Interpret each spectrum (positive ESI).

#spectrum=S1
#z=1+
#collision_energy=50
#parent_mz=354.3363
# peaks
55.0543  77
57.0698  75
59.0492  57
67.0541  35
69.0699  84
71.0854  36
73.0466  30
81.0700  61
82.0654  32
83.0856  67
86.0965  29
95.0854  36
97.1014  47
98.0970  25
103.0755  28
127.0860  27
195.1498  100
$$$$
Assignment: Tentative composition C22H44NO2+. (p = 0.64). Observed at 46 s.
Peak assignments: m/z 55.0543 C4H7+; m/z 57.0698 C4H9+; m/z 59.0492 C3H7O+; m/z 67.0541 C5H7+; m/z 69.0699 C5H9+; m/z 71.0854 C5H11+; m/z 81.0700 C6H9+; m/z 83.0856 C6H11+; m/z 95.0854 C7H11+; m/z 97.1014 C7H13+; m/z 103.0755 C5H11O2+

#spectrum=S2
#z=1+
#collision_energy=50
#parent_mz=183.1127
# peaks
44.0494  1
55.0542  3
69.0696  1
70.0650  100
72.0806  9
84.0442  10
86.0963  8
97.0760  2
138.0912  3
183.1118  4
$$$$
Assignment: Fragments with one fitting formula: 86.0963 C5H12N+, 84.0442 C4H6NO+, 72.0806 C4H10N+, 70.0650 C4H8N+. The spectrum may be mixed. Observed at 169 s.

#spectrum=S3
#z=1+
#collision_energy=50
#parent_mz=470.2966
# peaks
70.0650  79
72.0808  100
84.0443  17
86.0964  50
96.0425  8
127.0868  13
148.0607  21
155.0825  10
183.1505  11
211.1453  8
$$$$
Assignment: Tentative composition C22H40N5O6+. (p = 0.53). Observed at 198 s.
Peak assignments: m/z 70.0650 C4H8N+; m/z 72.0808 C4H10N+; m/z 84.0443 C4H6NO+; m/z 86.0964 C5H12N+; m/z 127.0868 C6H11N2O+

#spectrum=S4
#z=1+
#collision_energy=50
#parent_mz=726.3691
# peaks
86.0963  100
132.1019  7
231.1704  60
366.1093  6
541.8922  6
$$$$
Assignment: Fragments with one fitting formula: 132.1019 C6H14NO2+, 86.0963 C5H12N+. Observed at 203 s.

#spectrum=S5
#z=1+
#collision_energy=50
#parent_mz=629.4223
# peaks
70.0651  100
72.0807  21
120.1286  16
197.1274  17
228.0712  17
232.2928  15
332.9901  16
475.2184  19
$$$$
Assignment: Fragments with one fitting formula: 72.0807 C4H10N+, 70.0651 C4H8N+. Observed at 229 s.

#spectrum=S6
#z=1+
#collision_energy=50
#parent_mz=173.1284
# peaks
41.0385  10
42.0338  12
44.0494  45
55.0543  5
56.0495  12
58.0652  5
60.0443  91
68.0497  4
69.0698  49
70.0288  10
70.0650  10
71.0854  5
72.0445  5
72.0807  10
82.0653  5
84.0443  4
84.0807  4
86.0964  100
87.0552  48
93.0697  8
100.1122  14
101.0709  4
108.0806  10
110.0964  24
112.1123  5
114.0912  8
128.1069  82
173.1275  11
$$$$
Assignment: Ion C8H17N2O2+, likely [M+H]+ of C8H16N2O2; structure open. (p = 0.71). Observed at 270 s.
Peak assignments: m/z 41.0385 C3H5+; m/z 42.0338 C2H4N+; m/z 44.0494 C2H6N+; m/z 55.0543 C4H7+; m/z 56.0495 C3H6N+; m/z 58.0652 C3H8N+; m/z 60.0443 C2H6NO+; m/z 68.0497 C4H6N+; m/z 69.0698 C5H9+; m/z 70.0288 C3H4NO+; m/z 70.0650 C4H8N+; m/z 71.0854 C5H11+; m/z 72.0445 C3H6NO+; m/z 72.0807 C4H10N+; m/z 82.0653 C5H8N+; m/z 84.0443 C4H6NO+; m/z 86.0964 C5H12N+; m/z 87.0552 C3H7N2O+; m/z 93.0697 C7H9+; m/z 100.1122 C6H14N+; m/z 108.0806 C7H10N+; m/z 110.0964 C7H12N+; m/z 112.1123 C7H14N+; m/z 114.0912 C6H12NO+; m/z 128.1069 C7H14NO+; m/z 173.1275 C8H17N2O2+ (precursor)

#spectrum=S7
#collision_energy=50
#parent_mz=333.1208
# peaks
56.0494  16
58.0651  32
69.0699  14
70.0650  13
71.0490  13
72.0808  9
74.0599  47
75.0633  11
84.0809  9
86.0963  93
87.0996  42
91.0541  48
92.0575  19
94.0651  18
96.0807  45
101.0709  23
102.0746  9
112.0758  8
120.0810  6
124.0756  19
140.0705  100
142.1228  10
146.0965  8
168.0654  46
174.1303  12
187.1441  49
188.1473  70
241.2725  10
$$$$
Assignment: Likely H-Tyr-Leu-OH, CC(C)CC(NC(=O)C(N)Cc1ccc(O)cc1)C(=O)O or a close isomer (C15H22N2O4, [M+K]+). Likely class: Carboxylic acids and derivatives. Another ion of the same compound would help confirm this. (p = 0.86) The spectrum may be mixed. Observed at 282 s.
Peak assignments: m/z 56.0494 C3H6N+; m/z 58.0651 C3H8N+; m/z 69.0699 C5H9+; m/z 70.0650 C4H8N+; m/z 71.0490 C4H7O+; m/z 72.0808 C4H10N+; m/z 74.0599 C3H8NO+; m/z 84.0809 C5H10N+; m/z 86.0963 C5H12N+; m/z 91.0541 C7H7+; m/z 94.0651 C6H8N+; m/z 96.0807 C6H10N+; m/z 101.0709 C4H9N2O+; m/z 112.0758 C6H10NO+; m/z 120.0810 C8H10N+; m/z 124.0756 C7H10NO+; m/z 140.0705 C7H10NO2+; m/z 142.1228 C8H16NO+; m/z 146.0965 C10H12N+; m/z 168.0654 C8H10NO3+; m/z 187.1441 C9H19N2O2+

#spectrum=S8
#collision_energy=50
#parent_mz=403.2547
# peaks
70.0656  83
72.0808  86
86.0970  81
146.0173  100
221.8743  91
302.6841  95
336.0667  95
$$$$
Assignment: Tentative composition C18H35N4O6+. The call may need more than this one scan. Much of the strong signal is not assigned to this ion. Observed at 354 s.

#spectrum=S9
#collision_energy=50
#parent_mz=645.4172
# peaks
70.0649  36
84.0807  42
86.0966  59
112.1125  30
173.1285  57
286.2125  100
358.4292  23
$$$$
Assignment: Fragments with one fitting formula: 173.1285 C8H17N2O2+, 86.0966 C5H12N+, 84.0807 C5H10N+, 70.0649 C4H8N+. Ranked ion formulas (unconfirmed): C30H57N6O9+ (score 0.25, explains 79%). Observed at 414 s.

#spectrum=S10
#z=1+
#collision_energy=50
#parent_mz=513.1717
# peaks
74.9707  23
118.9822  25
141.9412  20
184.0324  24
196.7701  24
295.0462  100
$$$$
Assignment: Ranked ion formulas (unconfirmed): C23H33N2O7S2+ (score 0.42, explains 72%). Observed at 450 s.

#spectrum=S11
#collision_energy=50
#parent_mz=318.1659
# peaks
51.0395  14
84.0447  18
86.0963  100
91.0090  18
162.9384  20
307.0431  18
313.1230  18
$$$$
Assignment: Fragments with one fitting formula: 86.0963 C5H12N+, 84.0447 C4H6NO+. Ranked ion formulas (unconfirmed): C19H22F2NO+ (score 0.38, explains 41%). Observed at 522 s.

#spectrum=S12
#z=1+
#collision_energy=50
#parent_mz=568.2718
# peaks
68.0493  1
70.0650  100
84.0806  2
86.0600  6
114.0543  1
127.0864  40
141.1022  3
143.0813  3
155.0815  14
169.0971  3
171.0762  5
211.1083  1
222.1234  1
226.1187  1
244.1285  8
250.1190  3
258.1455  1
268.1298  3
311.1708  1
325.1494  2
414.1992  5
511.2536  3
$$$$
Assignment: Ion C24H38N7O9+, likely [M+H]+ of C24H37N7O9; structure open. Likely class: Polypeptides. (p = 0.88). Observed at 615 s.
Peak assignments: m/z 70.0650 C4H8N+; m/z 86.0600 C4H8NO+; m/z 127.0864 C6H11N2O+; m/z 155.0815 C7H11N2O2+; m/z 171.0762 C7H11N2O3+; m/z 244.1285 C10H18N3O4+

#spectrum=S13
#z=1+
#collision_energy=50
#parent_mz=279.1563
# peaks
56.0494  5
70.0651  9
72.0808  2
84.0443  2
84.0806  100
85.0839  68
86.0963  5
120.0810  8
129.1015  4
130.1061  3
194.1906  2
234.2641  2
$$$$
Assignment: Ion C11H24N3O3S+, likely [M+H]+ of C11H23N3O3S; structure open. Likely class: Carboxylic acids and derivatives. The selected precursor is its M+1 isotope peak. (p = 0.78). Observed at 714 s.

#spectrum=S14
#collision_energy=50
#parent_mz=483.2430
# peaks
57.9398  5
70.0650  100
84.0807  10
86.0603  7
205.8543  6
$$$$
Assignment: Fragments with one fitting formula: 86.0603 C4H8NO+, 84.0807 C5H10N+, 70.0650 C4H8N+. Ranked ion formulas (unconfirmed): C34H31N2O+ (score 0.31, explains 77%). Observed at 769 s.

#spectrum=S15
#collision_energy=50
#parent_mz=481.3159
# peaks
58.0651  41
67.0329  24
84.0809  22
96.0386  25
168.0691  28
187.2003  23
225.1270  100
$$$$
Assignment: Fragments with one fitting formula: 84.0809 C5H10N+, 58.0651 C3H8N+. Observed at 795 s.

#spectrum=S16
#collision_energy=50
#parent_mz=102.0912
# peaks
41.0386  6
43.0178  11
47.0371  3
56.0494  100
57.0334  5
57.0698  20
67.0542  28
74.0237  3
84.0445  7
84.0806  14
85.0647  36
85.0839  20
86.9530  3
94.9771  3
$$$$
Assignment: Ion formula C5H12NO+; adduct and structure open. This scan alone may not settle the call. (p = 0.98) The spectrum may be mixed. Observed at 798 s.
Peak assignments: m/z 41.0386 C3H5+; m/z 43.0178 C2H3O+; m/z 56.0494 C3H6N+; m/z 57.0334 C3H5O+; m/z 57.0698 C4H9+; m/z 67.0542 C5H7+; m/z 84.0806 C5H10N+; m/z 85.0647 C5H9O+

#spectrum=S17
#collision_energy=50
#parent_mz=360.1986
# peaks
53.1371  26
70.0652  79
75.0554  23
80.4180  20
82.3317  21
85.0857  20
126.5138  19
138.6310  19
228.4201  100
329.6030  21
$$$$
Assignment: Ion formula C13H26N7O5+; adduct and structure open. This scan alone may not settle the call. Much of the strong signal is not assigned to this ion. Observed at 878 s.

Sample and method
Species: Escherichia coli
Instrument: Thermo Orbitrap Exploris 240
Material: culture supernatant
Strain: clinical isolate
Dose: 4x MIC
Time: 0 h
Data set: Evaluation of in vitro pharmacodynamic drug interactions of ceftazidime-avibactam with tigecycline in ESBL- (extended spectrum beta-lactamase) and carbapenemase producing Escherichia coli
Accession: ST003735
